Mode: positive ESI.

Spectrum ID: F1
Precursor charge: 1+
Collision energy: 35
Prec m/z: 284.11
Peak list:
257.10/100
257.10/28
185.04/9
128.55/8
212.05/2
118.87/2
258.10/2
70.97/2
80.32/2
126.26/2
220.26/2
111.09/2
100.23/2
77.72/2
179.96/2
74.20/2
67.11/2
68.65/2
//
Ion formula probably C17H18NOS+. This spectrum alone may not be enough to confirm it. Estimated probability 0.80. It comes off at 1362 s.

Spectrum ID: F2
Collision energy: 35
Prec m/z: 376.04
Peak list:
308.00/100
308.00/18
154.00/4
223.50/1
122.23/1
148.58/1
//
[M+H]+ of C15H16Cl3N3O2: Prochloraz, CCCN(CCOc1c(Cl)cc(Cl)cc1Cl)C(=O)n1ccnc1. This scan alone may not settle the call. Estimated probability 0.91. It comes off at 1372 s.
Candidates for C15H16Cl3N3O2 [M+H]+, with the chance of each: Prochloraz, CCCN(CCOc1c(Cl)cc(Cl)cc1Cl)C(=O)n1ccnc1: 91% | not listed: 9%

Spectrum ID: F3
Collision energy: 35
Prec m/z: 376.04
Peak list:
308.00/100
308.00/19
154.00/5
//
[M+H]+ of C15H16Cl3N3O2: Prochloraz, CCCN(CCOc1c(Cl)cc(Cl)cc1Cl)C(=O)n1ccnc1. This scan alone may not settle the call. Estimated probability 0.91. It comes off at 1343 s.
Candidates for C15H16Cl3N3O2 [M+H]+, with the chance of each: Prochloraz, CCCN(CCOc1c(Cl)cc(Cl)cc1Cl)C(=O)n1ccnc1: 91% | not listed: 9%

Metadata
Study organism: Lotus japonicus
Acquired on: LTQ-FT (Thermo Fisher Scientific)
Sample metadata: organism: Lotus japonicus; ecotype: MG-20; tissue: stem
Study: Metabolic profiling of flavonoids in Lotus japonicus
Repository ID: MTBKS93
